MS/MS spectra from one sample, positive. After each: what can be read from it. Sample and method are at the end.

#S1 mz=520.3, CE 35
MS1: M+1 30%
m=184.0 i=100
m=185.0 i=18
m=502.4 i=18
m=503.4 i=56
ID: Ion formula probably C26H51NO7P+. The call may need more than this one scan. Confidence 0.79. RT 81.7 min.

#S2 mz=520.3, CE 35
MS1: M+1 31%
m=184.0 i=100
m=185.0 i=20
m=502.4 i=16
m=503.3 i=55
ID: Ion formula probably C26H51NO7P+. The call may need more than this one scan. Confidence 0.79. RT 81.8 min.

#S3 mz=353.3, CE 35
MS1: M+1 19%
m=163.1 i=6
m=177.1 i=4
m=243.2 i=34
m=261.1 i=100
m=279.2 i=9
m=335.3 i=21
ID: Ion formula probably C21H37O4+. The call may need more than this one scan. RT 81.9 min.

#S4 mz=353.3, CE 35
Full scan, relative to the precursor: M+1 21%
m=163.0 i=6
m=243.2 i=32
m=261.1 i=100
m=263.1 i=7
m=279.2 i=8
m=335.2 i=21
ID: Ion formula probably C21H37O4+. The call may need more than this one scan. RT 81.9 min.

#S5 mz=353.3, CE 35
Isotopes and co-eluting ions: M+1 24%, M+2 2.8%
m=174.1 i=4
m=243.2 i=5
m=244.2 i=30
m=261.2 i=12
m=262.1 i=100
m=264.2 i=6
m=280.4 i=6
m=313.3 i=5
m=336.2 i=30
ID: Ion formula probably C21H37O4+. The call may need more than this one scan. RT 82.1 min.

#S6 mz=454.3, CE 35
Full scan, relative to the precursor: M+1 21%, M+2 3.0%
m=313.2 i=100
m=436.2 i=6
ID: Ion formula probably C21H45NO7P+. The call may need more than this one scan. Confidence 0.78. RT 82.2 min.

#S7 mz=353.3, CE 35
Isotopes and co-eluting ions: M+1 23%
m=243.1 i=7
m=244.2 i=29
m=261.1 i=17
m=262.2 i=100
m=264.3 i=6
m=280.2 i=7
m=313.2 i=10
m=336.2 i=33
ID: Ion formula probably C21H37O4+. The call may need more than this one scan. RT 82.2 min.

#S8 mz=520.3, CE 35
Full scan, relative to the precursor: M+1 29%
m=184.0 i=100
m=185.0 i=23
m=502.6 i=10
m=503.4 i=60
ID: Ion formula probably C26H51NO7P+. The call may need more than this one scan. Confidence 0.79. RT 82.2 min.

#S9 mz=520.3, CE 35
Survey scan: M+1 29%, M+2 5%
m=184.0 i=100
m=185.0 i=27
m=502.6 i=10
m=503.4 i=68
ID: Ion formula probably C26H51NO7P+. The call may need more than this one scan. RT 82.3 min.

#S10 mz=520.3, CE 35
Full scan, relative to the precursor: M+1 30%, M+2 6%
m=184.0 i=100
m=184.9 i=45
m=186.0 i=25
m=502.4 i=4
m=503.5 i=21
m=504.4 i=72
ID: Ion formula probably C26H51NO7P+. The call may need more than this one scan. RT 82.5 min.

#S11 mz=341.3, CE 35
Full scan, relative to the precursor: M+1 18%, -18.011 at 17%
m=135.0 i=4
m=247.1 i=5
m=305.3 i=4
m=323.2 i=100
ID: Ion formula probably C23H33O2+. The call may need more than this one scan. RT 82.5 min.

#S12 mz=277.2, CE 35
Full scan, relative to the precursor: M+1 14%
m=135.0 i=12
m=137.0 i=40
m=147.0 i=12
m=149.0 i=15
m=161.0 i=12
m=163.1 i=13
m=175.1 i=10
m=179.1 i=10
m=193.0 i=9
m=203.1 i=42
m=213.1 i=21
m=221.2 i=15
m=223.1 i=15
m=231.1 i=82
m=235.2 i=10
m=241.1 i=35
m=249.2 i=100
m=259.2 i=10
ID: Ion formula probably C17H25O3+. The call may need more than this one scan. RT 82.5 min.

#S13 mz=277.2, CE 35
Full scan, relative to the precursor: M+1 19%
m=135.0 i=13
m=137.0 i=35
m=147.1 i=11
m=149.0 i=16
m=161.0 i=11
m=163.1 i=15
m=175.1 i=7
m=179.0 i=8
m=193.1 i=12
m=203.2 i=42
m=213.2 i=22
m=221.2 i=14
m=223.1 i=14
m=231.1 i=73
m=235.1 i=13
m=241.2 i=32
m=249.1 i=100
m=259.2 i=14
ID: Ion formula probably C17H25O3+. The call may need more than this one scan. RT 82.6 min.

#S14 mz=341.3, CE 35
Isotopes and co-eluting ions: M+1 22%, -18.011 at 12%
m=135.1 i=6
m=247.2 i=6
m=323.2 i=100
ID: Ion formula probably C23H33O2+. The call may need more than this one scan. RT 82.7 min.

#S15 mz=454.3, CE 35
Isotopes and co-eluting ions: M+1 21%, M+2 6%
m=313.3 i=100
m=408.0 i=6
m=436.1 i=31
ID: Ion formula probably C21H45NO7P+. The call may need more than this one scan. Confidence 0.78. RT 82.8 min.

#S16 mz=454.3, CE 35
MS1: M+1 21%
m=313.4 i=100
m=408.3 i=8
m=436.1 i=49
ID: Ion formula probably C21H45NO7P+. The call may need more than this one scan. RT 82.9 min.

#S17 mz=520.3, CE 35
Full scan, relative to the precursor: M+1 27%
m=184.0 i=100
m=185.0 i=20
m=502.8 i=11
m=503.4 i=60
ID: Tentatively the lipid LPC 18:2 (C26H50NO7P, [M+H]+). The call may need more than this one scan. Confidence 0.51. RT 82.9 min.

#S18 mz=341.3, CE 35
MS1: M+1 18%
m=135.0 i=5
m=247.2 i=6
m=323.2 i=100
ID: Ion formula probably C23H33O2+. The call may need more than this one scan. Confidence 0.78. RT 83.1 min.

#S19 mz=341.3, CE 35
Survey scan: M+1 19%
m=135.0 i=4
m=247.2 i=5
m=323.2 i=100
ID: Ion formula probably C23H33O2+. The call may need more than this one scan. RT 83.1 min.

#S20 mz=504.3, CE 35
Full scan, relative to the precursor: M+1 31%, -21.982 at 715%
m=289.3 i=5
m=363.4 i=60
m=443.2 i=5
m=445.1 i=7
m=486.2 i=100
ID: Ion formula probably C25H47NO7P+. The call may need more than this one scan. RT 83.2 min.

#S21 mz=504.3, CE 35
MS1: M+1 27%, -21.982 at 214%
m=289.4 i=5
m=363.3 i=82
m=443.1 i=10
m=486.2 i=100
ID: Ion formula probably C25H47NO7P+. The call may need more than this one scan. RT 83.2 min.

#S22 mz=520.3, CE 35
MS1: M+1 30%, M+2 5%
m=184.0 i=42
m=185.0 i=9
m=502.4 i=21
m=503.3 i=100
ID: Ion formula probably C26H51NO7P+. The call may need more than this one scan. Confidence 0.79. RT 83.3 min.

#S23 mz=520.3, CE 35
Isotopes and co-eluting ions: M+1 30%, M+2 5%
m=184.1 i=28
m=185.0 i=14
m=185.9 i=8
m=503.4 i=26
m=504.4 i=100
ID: Ion formula probably C26H51NO7P+. The call may need more than this one scan. RT 83.3 min.

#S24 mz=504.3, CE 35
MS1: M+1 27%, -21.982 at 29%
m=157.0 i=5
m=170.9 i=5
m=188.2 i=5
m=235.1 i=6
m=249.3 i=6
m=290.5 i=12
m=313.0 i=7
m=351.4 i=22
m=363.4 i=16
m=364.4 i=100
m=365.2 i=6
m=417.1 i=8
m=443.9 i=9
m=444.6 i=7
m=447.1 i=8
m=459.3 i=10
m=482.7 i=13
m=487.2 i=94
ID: Ion formula probably C25H47NO7P+. The call may need more than this one scan. RT 83.4 min.

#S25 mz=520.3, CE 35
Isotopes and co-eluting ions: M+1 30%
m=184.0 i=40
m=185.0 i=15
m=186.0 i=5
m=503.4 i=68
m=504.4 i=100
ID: Ion formula probably C26H51NO7P+. The call may need more than this one scan. RT 83.5 min.

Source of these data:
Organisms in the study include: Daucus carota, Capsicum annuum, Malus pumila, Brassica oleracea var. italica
Mass spectrometer: LTQ-FT (Thermo Fisher Scientific)
This injection: isolate: KDRI2022_SE62_KP002; organism: Brassica oleracea var. italica; tissue: stalk and floret
Title: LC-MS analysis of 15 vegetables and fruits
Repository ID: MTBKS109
